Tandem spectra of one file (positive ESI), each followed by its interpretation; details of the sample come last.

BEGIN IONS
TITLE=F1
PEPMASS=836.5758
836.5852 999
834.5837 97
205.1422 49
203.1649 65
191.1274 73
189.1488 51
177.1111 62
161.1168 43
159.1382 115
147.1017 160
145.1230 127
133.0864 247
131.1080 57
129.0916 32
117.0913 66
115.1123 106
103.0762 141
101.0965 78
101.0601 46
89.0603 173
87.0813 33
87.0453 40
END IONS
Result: Small ions: 89.0603 C4H9O2+, 87.0453 C4H7O2+. Often a marker: 89.0603 (polyethylene glycol unit); isomers are possible. Observed at 2.0 min. CE 20.

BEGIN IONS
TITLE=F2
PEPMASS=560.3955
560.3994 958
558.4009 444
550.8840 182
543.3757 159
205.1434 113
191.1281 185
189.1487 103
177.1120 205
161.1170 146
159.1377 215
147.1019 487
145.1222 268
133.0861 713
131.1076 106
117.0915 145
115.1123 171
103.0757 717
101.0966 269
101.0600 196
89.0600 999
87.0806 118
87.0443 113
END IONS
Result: Ion C26H58NO11+, likely [M+NH4]+ of C26H54O11; structure open. This scan alone may not settle the call. (p = 0.92). Observed at 2.1 min. CE 20.
Peaks: 87.0443 C4H7O2+ | 87.0806 C5H11O+ | 89.0600 C4H9O2+ | 101.0600 C5H9O2+ | 101.0966 C6H13O+ | 103.0757 C5H11O2+ | 115.1123 C7H15O+ | 117.0915 C6H13O2+ | 131.1076 C7H15O2+ | 133.0861 C6H13O3+ | 145.1222 C8H17O2+ | 147.1019 C7H15O3+ | 159.1377 C9H19O2+ | 161.1170 C8H17O3+ | 177.1120 C8H17O4+ | 189.1487 C10H21O3+ | 191.1281 C9H19O4+ | 205.1434 C10H21O4+ | 543.3757 C26H55O11+ loss of NH3 | 560.3994 C26H58NO11+ precursor

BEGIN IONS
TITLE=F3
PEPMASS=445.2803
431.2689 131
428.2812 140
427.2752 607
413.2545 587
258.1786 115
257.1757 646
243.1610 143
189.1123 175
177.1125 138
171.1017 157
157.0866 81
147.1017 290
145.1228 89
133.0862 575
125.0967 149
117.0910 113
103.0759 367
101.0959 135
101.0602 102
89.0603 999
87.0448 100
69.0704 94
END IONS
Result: Ion C23H41O8+, likely [M+H]+ of C23H40O8; structure open. Another ion of the same compound would help confirm this. (p = 0.87). Observed at 2.1 min. CE 20.
Peaks: 69.0704 C5H9+ | 87.0448 C4H7O2+ | 89.0603 C4H9O2+ | 101.0602 C5H9O2+ | 101.0959 C6H13O+ | 103.0759 C5H11O2+ | 117.0910 C6H13O2+ | 125.0967 C8H13O+ | 133.0862 C6H13O3+ | 145.1228 C8H17O2+ | 147.1017 C7H15O3+ | 157.0866 C8H13O3+ | 171.1017 C9H15O3+ | 177.1125 C8H17O4+ | 189.1123 C9H17O4+ | 243.1610 C13H23O4+ | 257.1757 C14H25O4+ | 413.2545 C22H37O7+ loss of CH4O | 431.2689 C22H39O8+ loss of CH2

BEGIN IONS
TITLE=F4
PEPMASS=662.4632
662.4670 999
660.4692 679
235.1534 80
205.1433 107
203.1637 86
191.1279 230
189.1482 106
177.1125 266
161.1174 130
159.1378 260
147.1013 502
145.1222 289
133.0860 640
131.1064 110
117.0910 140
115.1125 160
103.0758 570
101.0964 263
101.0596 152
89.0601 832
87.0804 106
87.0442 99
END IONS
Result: Ion C31H68NO13+, likely [M+NH4]+ of C31H64O13; structure open. This scan alone may not settle the call. (p = 0.74) The spectrum may be mixed. Observed at 2.1 min. CE 20.
Peaks: 87.0442 C4H7O2+ | 87.0804 C5H11O+ | 89.0601 C4H9O2+ | 101.0596 C5H9O2+ | 101.0964 C6H13O+ | 103.0758 C5H11O2+ | 115.1125 C7H15O+ | 117.0910 C6H13O2+ | 131.1064 C7H15O2+ | 133.0860 C6H13O3+ | 145.1222 C8H17O2+ | 147.1013 C7H15O3+ | 159.1378 C9H19O2+ | 161.1174 C8H17O3+ | 177.1125 C8H17O4+ | 189.1482 C10H21O3+ | 191.1279 C9H19O4+ | 203.1637 C11H23O3+ | 205.1433 C10H21O4+ | 235.1534 C11H23O5+ | 662.4670 C31H68NO13+ precursor

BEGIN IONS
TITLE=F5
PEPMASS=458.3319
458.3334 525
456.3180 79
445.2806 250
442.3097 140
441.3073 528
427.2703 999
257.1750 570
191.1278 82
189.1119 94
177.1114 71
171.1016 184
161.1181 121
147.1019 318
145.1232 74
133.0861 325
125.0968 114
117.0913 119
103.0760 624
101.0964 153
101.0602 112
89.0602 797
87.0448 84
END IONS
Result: Best ion formula, uncertain: C21H48NO9+. Likely class: Organooxygen compounds. (p = 0.69). Observed at 2.1 min. CE 20.
Structure candidates for C21H44O9 [M+NH4]+, most likely first: CCCCOCCOCCOCCOCCOCCOCCOCCOCCOC 18% | none of these 82%
Peaks: 87.0448 C4H7O2+ | 89.0602 C4H9O2+ | 101.0602 C5H9O2+ | 101.0964 C6H13O+ | 103.0760 C5H11O2+ | 117.0913 C6H13O2+ | 125.0968 C8H13O+ | 133.0861 C6H13O3+ | 145.1232 C8H17O2+ | 147.1019 C7H15O3+ | 161.1181 C8H17O3+ | 171.1016 C9H15O3+ | 177.1114 C8H17O4+ | 189.1119 C9H17O4+ | 191.1278 C9H19O4+ | 441.3073 C21H45O9+ loss of NH3 | 458.3334 C21H48NO9+ precursor

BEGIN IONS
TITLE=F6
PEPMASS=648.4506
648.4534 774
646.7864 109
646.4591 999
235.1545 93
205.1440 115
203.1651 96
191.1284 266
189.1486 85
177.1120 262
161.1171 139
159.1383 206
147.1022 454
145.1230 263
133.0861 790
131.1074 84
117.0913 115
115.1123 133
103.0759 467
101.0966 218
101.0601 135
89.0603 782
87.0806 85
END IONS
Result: Small ions: 89.0603 C4H9O2+. Often a marker: 89.0603 (polyethylene glycol unit); isomers are possible. Observed at 2.1 min. CE 20.

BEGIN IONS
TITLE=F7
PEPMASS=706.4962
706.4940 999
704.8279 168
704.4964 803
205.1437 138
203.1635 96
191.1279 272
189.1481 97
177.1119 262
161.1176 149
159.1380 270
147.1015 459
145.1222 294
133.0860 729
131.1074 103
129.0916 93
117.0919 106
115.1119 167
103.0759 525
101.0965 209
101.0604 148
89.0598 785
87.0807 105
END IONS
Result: Best ion formula, uncertain: C33H72NO14+. (p = 0.69) The spectrum may be mixed. Observed at 2.1 min. CE 20.
Peaks: 87.0807 C5H11O+ | 89.0598 C4H9O2+ | 101.0604 C5H9O2+ | 101.0965 C6H13O+ | 103.0759 C5H11O2+ | 115.1119 C7H15O+ | 117.0919 C6H13O2+ | 129.0916 C7H13O2+ | 131.1074 C7H15O2+ | 133.0860 C6H13O3+ | 145.1222 C8H17O2+ | 147.1015 C7H15O3+ | 159.1380 C9H19O2+ | 161.1176 C8H17O3+ | 177.1119 C8H17O4+ | 189.1481 C10H21O3+ | 191.1279 C9H19O4+ | 203.1635 C11H23O3+ | 205.1437 C10H21O4+ | 706.4940 C33H72NO14+ precursor

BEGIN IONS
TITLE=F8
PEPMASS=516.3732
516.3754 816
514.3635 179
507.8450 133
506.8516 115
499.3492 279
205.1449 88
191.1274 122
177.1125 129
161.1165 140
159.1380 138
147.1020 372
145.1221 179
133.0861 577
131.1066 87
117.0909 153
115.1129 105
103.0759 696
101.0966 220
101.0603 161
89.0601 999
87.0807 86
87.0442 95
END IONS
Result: Best ion formula, uncertain: C24H54NO10+. This spectrum alone may not be enough to confirm it. (p = 0.75). Observed at 2.1 min. CE 20.
Peaks: 87.0442 C4H7O2+ | 87.0807 C5H11O+ | 89.0601 C4H9O2+ | 101.0603 C5H9O2+ | 101.0966 C6H13O+ | 103.0759 C5H11O2+ | 115.1129 C7H15O+ | 117.0909 C6H13O2+ | 131.1066 C7H15O2+ | 133.0861 C6H13O3+ | 145.1221 C8H17O2+ | 147.1020 C7H15O3+ | 159.1380 C9H19O2+ | 161.1165 C8H17O3+ | 177.1125 C8H17O4+ | 191.1274 C9H19O4+ | 205.1449 C10H21O4+ | 499.3492 C24H51O10+ loss of NH3 | 516.3754 C24H54NO10+ precursor

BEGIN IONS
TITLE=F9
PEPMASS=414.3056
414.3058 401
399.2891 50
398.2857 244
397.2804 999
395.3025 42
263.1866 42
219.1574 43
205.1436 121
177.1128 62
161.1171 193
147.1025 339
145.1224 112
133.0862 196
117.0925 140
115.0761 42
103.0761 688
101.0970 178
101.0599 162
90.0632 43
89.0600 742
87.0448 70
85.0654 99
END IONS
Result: Ion C19H44NO8+, likely [M+NH4]+ of C19H40O8; structure open. (p = 0.84). Observed at 2.1 min. CE 20.
Peaks: 85.0654 C5H9O+ | 87.0448 C4H7O2+ | 89.0600 C4H9O2+ | 101.0599 C5H9O2+ | 101.0970 C6H13O+ | 103.0761 C5H11O2+ | 115.0761 C6H11O2+ | 117.0925 C6H13O2+ | 133.0862 C6H13O3+ | 145.1224 C8H17O2+ | 147.1025 C7H15O3+ | 161.1171 C8H17O3+ | 177.1128 C8H17O4+ | 205.1436 C10H21O4+ | 219.1574 C11H23O4+ | 397.2804 C19H41O8+ loss of NH3 | 414.3058 C19H44NO8+ precursor

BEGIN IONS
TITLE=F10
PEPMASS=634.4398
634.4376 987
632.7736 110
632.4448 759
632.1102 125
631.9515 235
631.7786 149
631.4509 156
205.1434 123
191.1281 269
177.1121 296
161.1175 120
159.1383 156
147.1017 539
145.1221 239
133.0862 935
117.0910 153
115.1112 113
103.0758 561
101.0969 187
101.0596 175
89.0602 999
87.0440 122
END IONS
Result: Ion C29H64NO13+, likely [M+NH4]+ of C29H60O13; structure open. Likely class: Organooxygen compounds. This scan alone may not settle the call. (p = 0.89). Observed at 2.1 min. CE 20.
Peaks: 87.0440 C4H7O2+ | 89.0602 C4H9O2+ | 101.0596 C5H9O2+ | 101.0969 C6H13O+ | 103.0758 C5H11O2+ | 115.1112 C7H15O+ | 117.0910 C6H13O2+ | 133.0862 C6H13O3+ | 145.1221 C8H17O2+ | 147.1017 C7H15O3+ | 159.1383 C9H19O2+ | 161.1175 C8H17O3+ | 177.1121 C8H17O4+ | 191.1281 C9H19O4+ | 205.1434 C10H21O4+ | 634.4376 C29H64NO13+ precursor

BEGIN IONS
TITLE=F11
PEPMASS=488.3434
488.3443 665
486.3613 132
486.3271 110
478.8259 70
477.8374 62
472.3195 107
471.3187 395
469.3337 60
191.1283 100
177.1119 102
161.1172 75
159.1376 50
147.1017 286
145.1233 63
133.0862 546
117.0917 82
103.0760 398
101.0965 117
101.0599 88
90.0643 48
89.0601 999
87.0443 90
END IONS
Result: Ion C22H50NO10+, likely [M+NH4]+ of C22H46O10; structure open. Likely class: Organooxygen compounds. (p = 0.89). Observed at 2.1 min. CE 20.
Peaks: 87.0443 C4H7O2+ | 89.0601 C4H9O2+ | 101.0599 C5H9O2+ | 101.0965 C6H13O+ | 103.0760 C5H11O2+ | 117.0917 C6H13O2+ | 133.0862 C6H13O3+ | 145.1233 C8H17O2+ | 147.1017 C7H15O3+ | 159.1376 C9H19O2+ | 161.1172 C8H17O3+ | 177.1119 C8H17O4+ | 191.1283 C9H19O4+ | 471.3187 C22H47O10+ loss of NH3 | 488.3443 C22H50NO10+ precursor

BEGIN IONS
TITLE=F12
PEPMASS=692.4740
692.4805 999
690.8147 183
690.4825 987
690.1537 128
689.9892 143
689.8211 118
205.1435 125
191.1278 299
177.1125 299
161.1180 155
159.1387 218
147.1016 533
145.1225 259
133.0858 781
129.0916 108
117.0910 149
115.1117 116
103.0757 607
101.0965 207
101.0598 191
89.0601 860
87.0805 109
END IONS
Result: Ion C32H70NO14+, likely [M+NH4]+ of C32H66O14; structure open. Likely class: Organooxygen compounds. (p = 0.76). Observed at 2.1 min. CE 20.
Peaks: 87.0805 C5H11O+ | 89.0601 C4H9O2+ | 101.0598 C5H9O2+ | 101.0965 C6H13O+ | 103.0757 C5H11O2+ | 115.1117 C7H15O+ | 117.0910 C6H13O2+ | 129.0916 C7H13O2+ | 133.0858 C6H13O3+ | 145.1225 C8H17O2+ | 147.1016 C7H15O3+ | 159.1387 C9H19O2+ | 161.1180 C8H17O3+ | 177.1125 C8H17O4+ | 191.1278 C9H19O4+ | 205.1435 C10H21O4+ | 692.4805 C32H70NO14+ precursor

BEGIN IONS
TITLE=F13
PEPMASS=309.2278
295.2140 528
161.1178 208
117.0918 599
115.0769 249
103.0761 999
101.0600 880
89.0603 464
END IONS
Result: Best ion formula, uncertain: C15H33O6+. (p = 0.66). Observed at 2.1 min. CE 20.
Structure candidates for C15H32O6 [M+H]+, most likely first: 1,2,3-Tris((1-ethoxy)ethoxy)propane, CCOC(C)OCC(COC(C)OCC)OC(C)OCC 7% | CCCOCCOCCOCCOCCOCCOCC 5% | CCOCCOCCOCCCOCCOCCOCC (in silico) 3% | none of these 85%
Peaks: 89.0603 C4H9O2+ | 101.0600 C5H9O2+ | 103.0761 C5H11O2+ | 115.0769 C6H11O2+ | 117.0918 C6H13O2+ | 161.1178 C8H17O3+ | 295.2140 C14H31O6+ loss of CH2

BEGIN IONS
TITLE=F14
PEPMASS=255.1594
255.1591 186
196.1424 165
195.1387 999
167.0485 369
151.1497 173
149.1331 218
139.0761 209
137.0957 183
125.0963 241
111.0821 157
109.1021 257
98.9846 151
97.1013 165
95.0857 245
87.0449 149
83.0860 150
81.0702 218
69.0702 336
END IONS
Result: Ion C14H23O4+, likely [M+H]+ of C14H22O4; structure open. Another ion of the same compound would help confirm this. (p = 0.87). Observed at 2.1 min. CE 20.
Peaks: 69.0702 C5H9+ | 81.0702 C6H9+ | 83.0860 C6H11+ | 87.0449 C4H7O2+ | 95.0857 C7H11+ | 97.1013 C7H13+ | 109.1021 C8H13+ | 111.0821 C7H11O+ | 125.0963 C8H13O+ | 137.0957 C9H13O+ | 139.0761 C8H11O2+ | 149.1331 C11H17+ | 151.1497 C11H19+ | 195.1387 C12H19O2+ loss of C2H4O2 | 255.1591 C14H23O4+ precursor

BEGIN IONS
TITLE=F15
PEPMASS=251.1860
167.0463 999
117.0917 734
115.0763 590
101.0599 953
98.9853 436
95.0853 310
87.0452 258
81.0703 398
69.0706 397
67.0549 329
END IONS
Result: Best ion formula, uncertain: C12H27O5+. This spectrum alone may not be enough to confirm it. (p = 0.64). Observed at 2.2 min. CE 20.
Structure candidates for C12H26O5 [M+H]+, most likely first: Tetraethyleneglycol monobutyl ether, CCCCOCCOCCOCCOCCO 19% | none of these 81%
Peaks: 67.0549 C5H7+ | 69.0706 C5H9+ | 81.0703 C6H9+ | 87.0452 C4H7O2+ | 95.0853 C7H11+ | 101.0599 C5H9O2+ | 115.0763 C6H11O2+ | 117.0917 C6H13O2+

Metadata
Organism: Homo sapiens
Acquired on: Bruker Impact II QqTOF
Sample metadata: method: HILIC; SeQuant ZIC-pHILIC Column; Bruker Impact II QqTOF; material: serum; clinical group: compensated NAFLD-related cirrhosis; chromatography: HILIC; SeQuant ZIC-pHILIC Column
Study: Cirrhosis-related metabolomics study
